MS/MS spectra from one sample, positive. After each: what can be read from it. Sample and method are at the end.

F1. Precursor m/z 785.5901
195.1373, 46 C12H19O2+ / 215.1805, 44 / 247.1676, 48 C16H23O2+ / 337.2528, 48 C24H33O+ / 339.2701, 58 / 355.2592, 122 / 356.2642, 117 / 357.2773, 1000 C24H37O2+ / 358.2823, 179 / 359.2811, 59 / 373.2715, 49 C24H37O3+
What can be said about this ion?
The ion is C48H81O8+. A better scan would help confirm this. Elutes at 5.5 min.
Ranked candidates for C24H40O4 [2M+H]+: Deoxycholic acid, CC(CCC(=O)O)C1CCC2C3CCC4CC(O)CCC4(C)C3CC(O)C12C, p=0.30; other, p=0.70

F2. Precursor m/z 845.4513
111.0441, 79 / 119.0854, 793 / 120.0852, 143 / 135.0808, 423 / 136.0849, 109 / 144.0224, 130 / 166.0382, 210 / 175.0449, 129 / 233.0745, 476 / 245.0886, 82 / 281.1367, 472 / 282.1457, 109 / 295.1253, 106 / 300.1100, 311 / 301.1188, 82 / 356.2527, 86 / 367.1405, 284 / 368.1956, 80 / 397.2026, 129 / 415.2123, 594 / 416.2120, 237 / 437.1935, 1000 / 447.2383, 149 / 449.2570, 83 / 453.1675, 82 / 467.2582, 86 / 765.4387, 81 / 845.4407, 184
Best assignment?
Low-mass fragments fit 135.0808 C9H11O+, 119.0854 C9H11+, 111.0441 C6H7O2+. No formula scored well. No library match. Elutes at 5.5 min.

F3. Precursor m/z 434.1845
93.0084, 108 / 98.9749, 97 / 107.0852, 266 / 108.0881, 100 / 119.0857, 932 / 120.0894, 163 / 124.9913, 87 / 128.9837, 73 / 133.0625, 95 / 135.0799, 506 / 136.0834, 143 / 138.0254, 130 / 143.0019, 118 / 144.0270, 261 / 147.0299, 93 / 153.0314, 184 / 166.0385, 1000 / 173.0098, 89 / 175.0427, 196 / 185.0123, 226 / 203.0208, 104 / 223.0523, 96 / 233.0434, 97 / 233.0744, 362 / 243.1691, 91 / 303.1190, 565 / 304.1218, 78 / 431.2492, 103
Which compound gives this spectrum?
Low-mass fragments fit 119.0857 C9H11+, 107.0852 C8H11+. No formula scored well. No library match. Elutes at 5.5 min.

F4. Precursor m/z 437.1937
94.9482, 8 / 123.0222, 9 / 127.0025, 7 C5H3O4+ / 133.0648, 13 C9H9O+ / 152.0167, 10 / 153.0334, 8 / 157.0649, 12 C11H9O+ / 166.0402, 8 / 167.0411, 9 / 169.0467, 16 C6H10NaO4+ / 175.0434, 8 / 175.1212, 10 / 176.0483, 8 / 183.0557, 8 / 227.0730, 11 / 229.0809, 17 / 245.0780, 10 C12H14NaO4+ / 259.0958, 22 C15H15O4+ / 263.0891, 15 / 299.2555, 7 / 301.1059, 10 C17H17O5+ / 301.1501, 11 / 303.1191, 155 C15H20NaO5+ / 304.1218, 43 / 305.1258, 11 / 331.2189, 11 / 435.2601, 8 / 437.1927, 1000 C24H30NaO6+ precursor
Which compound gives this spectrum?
Ion formula probably C24H30NaO6+. A better scan would help confirm this. Elutes at 5.6 min.
Ranked candidates for C24H30O6 [M+Na]+: Eplerenone, COC(=O)C1CC2=CC(=O)CCC2(C)C23OC2CC2(C)C(CCC24CCC(=O)O4)C13, p=0.19; Dimethyldibenzylidene sorbitol, Cc1ccc(C2OC3COC(c4ccc(C)c(C)c4)OC3C(C(O)CO)O2)cc1C, p=0.08; CCc1ccc(C2OC3COC(c4ccc(CC)cc4)OC3C(C(O)CO)O2)cc1, p=0.04; Cc1cc(C)cc(C2OC3COC(c4cc(C)cc(C)c4)OC3C(C(O)CO)O2)c1, p=0.03; other, p=0.66

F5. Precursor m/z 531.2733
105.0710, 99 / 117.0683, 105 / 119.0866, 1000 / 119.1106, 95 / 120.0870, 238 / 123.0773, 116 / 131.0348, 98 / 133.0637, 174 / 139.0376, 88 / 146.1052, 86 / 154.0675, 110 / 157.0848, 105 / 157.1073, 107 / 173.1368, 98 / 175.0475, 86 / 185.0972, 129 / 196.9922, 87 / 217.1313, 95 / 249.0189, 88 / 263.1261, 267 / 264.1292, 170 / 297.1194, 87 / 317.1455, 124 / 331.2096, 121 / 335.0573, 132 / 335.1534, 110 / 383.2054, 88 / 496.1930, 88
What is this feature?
Low-mass fragments fit 157.1073 C6H13N4O+. No formula scored well. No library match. Elutes at 5.8 min.

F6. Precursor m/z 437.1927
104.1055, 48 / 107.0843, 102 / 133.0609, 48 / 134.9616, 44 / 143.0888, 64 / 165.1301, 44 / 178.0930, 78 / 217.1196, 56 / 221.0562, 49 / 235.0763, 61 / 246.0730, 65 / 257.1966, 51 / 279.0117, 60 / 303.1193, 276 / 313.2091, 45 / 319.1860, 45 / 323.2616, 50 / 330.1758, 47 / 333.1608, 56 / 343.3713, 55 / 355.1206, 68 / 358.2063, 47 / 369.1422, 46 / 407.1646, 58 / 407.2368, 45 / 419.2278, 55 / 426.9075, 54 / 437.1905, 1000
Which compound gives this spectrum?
The ion is C24H30NaO6+. Another ion of the same compound would help confirm this. Elutes at 6.1 min.

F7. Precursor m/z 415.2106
61.9772, 53 / 105.0689, 83 C8H9+ / 107.0860, 180 C8H11+ / 113.0641, 61 / 117.0667, 50 / 119.0070, 48 / 119.0854, 1000 C9H11+ / 120.0911, 53 / 133.0640, 538 C9H9O+ / 134.0671, 91 / 135.0797, 174 C9H11O+ / 136.0839, 58 / 140.0730, 48 / 154.0479, 49 / 173.1016, 48 / 174.0129, 45 / 187.0957, 49 C9H15O4+ / 219.1541, 49 / 226.1119, 52 / 283.0236, 45 / 294.9443, 46 / 295.1902, 70 C17H27O4+ / 330.1671, 52 / 331.2108, 63 / 354.1024, 48 / 357.2401, 45 / 376.8082, 45 / 412.3619, 48
What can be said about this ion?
C24H31O6+; most likely C24H30O6 as [M+H]+. No structure assigned. Elutes at 6.1 min.
Ranked candidates for C24H30O6 [M+H]+: Dimethyldibenzylidene sorbitol, Cc1ccc(C2OC3COC(c4ccc(C)c(C)c4)OC3C(C(O)CO)O2)cc1C, p=0.15; other, p=0.85

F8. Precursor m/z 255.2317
91.0529, 203 C7H7+ / 93.0686, 490 C7H9+ / 95.0850, 117 C7H11+ / 97.0649, 177 C6H9O+ / 97.1004, 298 C7H13+ / 107.0851, 768 C8H11+ / 109.1020, 473 / 110.1452, 106 / 111.0802, 347 C7H11O+ / 121.1001, 661 C9H13+ / 125.0976, 150 / 133.0906, 109 / 135.1162, 688 C10H15+ / 136.1169, 161 / 137.1324, 241 C10H17+ / 139.1105, 383 C9H15O+ / 140.9237, 107 / 149.1308, 1000 / 153.1289, 298 / 155.1451, 107 / 163.1466, 317 / 167.1426, 118 C11H19O+ loss of C5H12O / 177.1624, 224 C13H21+ loss of C3H10O2 / 177.8992, 103 / 178.1689, 120 / 195.2162, 114 / 213.2225, 104 / 219.2111, 237 C16H27+ loss of 2 H2O
What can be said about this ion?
The ion is C16H31O2+. Elutes at 6.2 min.

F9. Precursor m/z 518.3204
97.1083, 65 / 104.1067, 316 C5H14NO+ / 125.1010, 61 / 140.0637, 64 / 146.9801, 207 / 149.0705, 70 / 164.9947, 69 / 166.0739, 69 / 180.1012, 61 C10H14NO2+ / 184.0721, 100 / 239.2331, 65 / 293.2125, 69 / 311.1903, 93 / 312.1966, 62 / 313.2741, 125 C19H37O3+ / 314.2767, 103 / 314.3215, 62 / 317.2023, 165 / 329.1957, 154 / 339.2179, 69 / 347.2125, 135 / 403.7822, 73 / 416.2309, 66 / 459.2472, 1000 C21H41NaO7P+ loss of C3H9N / 459.5089, 63 / 460.2513, 323 / 516.3856, 68 / 518.3202, 130 C24H50NNaO7P+ precursor
Identity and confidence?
Likely the lipid LPC 16:0 (C24H50NO7P, [M+Na]+). Elutes at 6.4 min.

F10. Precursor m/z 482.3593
73.0700, 77 / 96.0360, 71 / 98.9849, 100 / 104.1063, 877 C5H14NO+ / 105.1078, 103 / 109.1005, 59 C8H13+ / 114.9701, 68 / 121.1050, 62 / 125.0014, 244 / 155.0103, 102 C3H8O5P+ / 159.1143, 72 / 173.0184, 94 / 184.0731, 880 C5H15NO4P+ / 184.1022, 68 / 193.8800, 69 / 203.1353, 63 / 206.9321, 61 / 247.0541, 91 / 252.9585, 64 / 257.2397, 64 / 308.2922, 82 / 309.1765, 75 / 313.2732, 1000 C19H37O3+ / 314.2804, 88 / 327.1911, 79 C14H32O6P+ / 342.8816, 68 / 345.1932, 101 / 482.3639, 311 C24H53NO6P+ precursor
What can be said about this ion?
Tentatively the lipid PC O-16:0 (C24H52NO6P, [M+H]+). A better scan would help confirm this. Elutes at 6.6 min.

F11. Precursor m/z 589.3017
124.0716, 103 / 129.0740, 121 / 146.9907, 100 / 150.1281, 102 C10H16N+ / 151.9946, 95 / 175.1527, 100 / 180.1017, 459 C10H14NO2+ / 194.1163, 124 C11H16NO2+ / 194.1512, 95 / 212.1110, 111 / 235.2439, 107 / 263.2342, 102 C16H29N3+• / 273.0507, 95 C13H9N2O5+ / 283.2643, 121 / 286.2530, 108 C20H32N+ / 292.0157, 110 / 299.1383, 210 C17H19N2O3+ / 299.2024, 134 / 301.1536, 1000 C17H21N2O3+ / 302.1546, 288 / 302.1946, 103 C15H28NO5+ / 303.1686, 137 C17H23N2O3+ / 337.1976, 134 / 355.2066, 103 / 361.1588, 105 / 464.2098, 97 / 466.2353, 239 C31H32NO3+ / 559.0176, 105
Which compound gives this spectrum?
Ion formula probably C33H41N4O6+. Class: Tetrapyrroles and derivatives. Elutes at 7.0 min.
Ranked candidates for C33H40N4O6 [M+H]+: CCC1=C(C)C(=Cc2[nH]c(Cc3[nH]c(C=C4NC(=O)C(C)=C4CC)c(C)c3CCC(=O)O)c(CCC(=O)O)c2C)NC1=O, p=0.15; C=CC1=C(C)C(CC2=NC(=Cc3[nH]c(CC4NC(=O)C(C)=C4CC)c(C)c3CCC(=O)O)C(CCC(=O)O)=C2C)NC1=O, p=0.08; CCC1=C(C)C(Cc2[nH]c(Cc3[nH]c(CC4=NC(=O)C(C)=C4CC)c(C)c3CCC(=O)O)c(CCC(=O)O)c2C)=NC1=O, p=0.05; other, p=0.72

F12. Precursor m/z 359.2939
107.0846, 663 C8H11+ / 109.1015, 562 C8H13+ / 121.0997, 694 C9H13+ / 133.1022, 500 / 135.1168, 1000 C10H15+ / 147.1172, 385 C11H15+ / 149.1312, 446 C11H17+ / 151.1113, 247 C10H15O+ / 151.1471, 212 C11H19+ / 161.1319, 407 C12H17+ / 163.1106, 272 C11H15O+ / 163.1476, 590 C12H19+ / 167.1045, 329 / 173.1317, 328 C13H17+ / 177.1255, 519 / 177.1635, 303 C13H21+ / 181.1226, 263 C11H17O2+ / 187.1482, 251 C14H19+ / 189.1643, 323 / 195.1375, 304 C12H19O2+ / 209.1518, 282 C13H21O2+ / 239.1321, 331 / 249.1860, 220 / 257.1397, 475 / 263.1979, 326 / 275.1544, 391 / 293.1610, 397 / 359.2926, 531 C24H39O2+ precursor
Best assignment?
Tentatively Lithocholic acid, CC(CCC(=O)O)C1CCC2C3CCC4CC(O)CCC4(C)C3CCC12C or a related isomer (C24H40O3, [M+H-H2O]+). Class: Steroids and steroid derivatives. Elutes at 7.2 min.
Ranked candidates for C24H40O3 [M+H-H2O]+: Lithocholic acid, CC(CCC(=O)O)C1CCC2C3CCC4CC(O)CCC4(C)C3CCC12C, p=0.38; CC(CCC(=O)O)C1CCC2C3CCC4CCCC(O)C4(C)C3CCC12C, p=0.04; CC(CCC1CCC2C3CCC4CC(O)CCC4(C)C3CCC12C)C(=O)O, p=0.03; other, p=0.55

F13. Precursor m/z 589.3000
180.1018, 501 C10H14NO2+ / 181.1040, 60 / 297.1214, 65 C17H17N2O3+ / 299.1389, 1000 C17H19N2O3+ / 300.1411, 244 / 301.1517, 126 C14H23NO6+• / 303.1689, 167 C17H23N2O3+ / 464.2162, 159 C26H30N3O5+ / 465.2181, 48
What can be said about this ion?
Tentatively C=CC1=C(C)C(Cc2[nH]c(Cc3[nH]c(C=C4NC(=O)C(C)=C4CC)c(C)c3CCC(=O)O)c(CCC(=O)O)c2C)NC1=O or a related isomer (C33H40N4O6, [M+H]+). Class: Tetrapyrroles and derivatives. Elutes at 7.3 min.

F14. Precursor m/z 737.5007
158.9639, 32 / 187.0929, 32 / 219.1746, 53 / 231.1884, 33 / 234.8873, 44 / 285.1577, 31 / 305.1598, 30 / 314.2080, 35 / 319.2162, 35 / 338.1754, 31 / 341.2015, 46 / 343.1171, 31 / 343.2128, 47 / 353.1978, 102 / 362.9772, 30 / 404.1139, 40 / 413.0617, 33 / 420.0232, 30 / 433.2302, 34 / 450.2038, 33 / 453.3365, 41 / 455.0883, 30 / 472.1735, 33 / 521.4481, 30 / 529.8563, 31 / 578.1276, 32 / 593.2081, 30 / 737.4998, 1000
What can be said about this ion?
Ion formula probably C36H74NaO13+. Another ion of the same compound would help confirm this. Elutes at 7.4 min.

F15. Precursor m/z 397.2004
50.0382, 61 / 91.0524, 98 / 101.0238, 82 C4H5O3+ / 102.8900, 62 / 105.0678, 76 / 107.0855, 487 C8H11+ / 108.0874, 90 / 113.0661, 73 / 115.9581, 92 / 119.0849, 263 C9H11+ / 129.0553, 73 / 133.0662, 549 / 133.1010, 86 C10H13+ / 133.9678, 71 / 135.0806, 1000 C9H11O+ / 136.0850, 95 / 145.0983, 193 / 146.1035, 83 / 149.0944, 118 / 149.1433, 62 / 207.1009, 221 C12H15O3+ / 226.9075, 58 / 257.1436, 64 / 263.1244, 138 / 303.2528, 57 / 353.1972, 102 / 359.2941, 57 / 395.2382, 140
Identity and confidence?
Ion formula probably C24H29O5+. Elutes at 7.5 min.

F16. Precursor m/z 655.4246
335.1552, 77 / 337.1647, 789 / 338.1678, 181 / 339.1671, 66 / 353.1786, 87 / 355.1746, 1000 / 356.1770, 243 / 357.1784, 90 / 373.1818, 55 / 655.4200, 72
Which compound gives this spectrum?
Formula candidates: C33H59N4O9+ 0.11. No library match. Elutes at 7.7 min.

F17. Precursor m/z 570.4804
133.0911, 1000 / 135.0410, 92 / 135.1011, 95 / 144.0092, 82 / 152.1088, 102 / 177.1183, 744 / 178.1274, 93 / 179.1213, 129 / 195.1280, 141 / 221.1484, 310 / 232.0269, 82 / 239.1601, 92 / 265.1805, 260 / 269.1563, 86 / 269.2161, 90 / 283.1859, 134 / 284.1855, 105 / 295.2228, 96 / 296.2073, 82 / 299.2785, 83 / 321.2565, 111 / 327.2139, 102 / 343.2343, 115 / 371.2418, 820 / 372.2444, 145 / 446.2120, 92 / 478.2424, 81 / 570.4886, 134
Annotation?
Low-mass fragments fit 135.1011 C6H15O3+. No formula scored well. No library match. Elutes at 8.2 min.

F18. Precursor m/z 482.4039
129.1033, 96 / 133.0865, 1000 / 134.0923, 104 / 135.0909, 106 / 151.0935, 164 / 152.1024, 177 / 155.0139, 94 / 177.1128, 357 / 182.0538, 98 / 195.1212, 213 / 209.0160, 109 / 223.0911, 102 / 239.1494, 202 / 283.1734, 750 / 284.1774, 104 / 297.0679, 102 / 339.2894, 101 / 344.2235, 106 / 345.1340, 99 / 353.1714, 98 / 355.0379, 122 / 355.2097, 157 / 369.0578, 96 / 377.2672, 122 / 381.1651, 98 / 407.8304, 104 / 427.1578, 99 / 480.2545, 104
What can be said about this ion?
Ion formula probably C25H56NO7+. This spectrum alone may not be enough to confirm it. Elutes at 8.3 min.

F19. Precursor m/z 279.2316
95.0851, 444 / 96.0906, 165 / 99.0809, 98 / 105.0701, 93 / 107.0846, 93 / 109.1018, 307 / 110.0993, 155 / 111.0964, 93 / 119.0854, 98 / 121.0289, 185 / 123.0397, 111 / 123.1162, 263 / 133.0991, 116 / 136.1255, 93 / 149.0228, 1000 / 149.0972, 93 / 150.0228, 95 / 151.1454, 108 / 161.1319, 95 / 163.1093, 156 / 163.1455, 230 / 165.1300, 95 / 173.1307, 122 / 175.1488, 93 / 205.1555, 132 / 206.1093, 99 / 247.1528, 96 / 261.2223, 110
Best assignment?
The ion is C18H31O2+. Much of the strong signal is not assigned to this ion. Elutes at 8.7 min.

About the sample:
Organism: Homo sapiens
Acquired on: maXis
Preparation in this study: C18 reversed-phase LC-MS/MS, positive polarity, maXis instrument.
Material: stool
Method: C18 LC-MS/MS, positive mode, maXis
Clinical group: inflammatory bowel disease
Dataset: IBD Biobank Stool Samples - C18-LC-MS/MS Positive Polarity
Tags: Human, IBD, Stool
Repository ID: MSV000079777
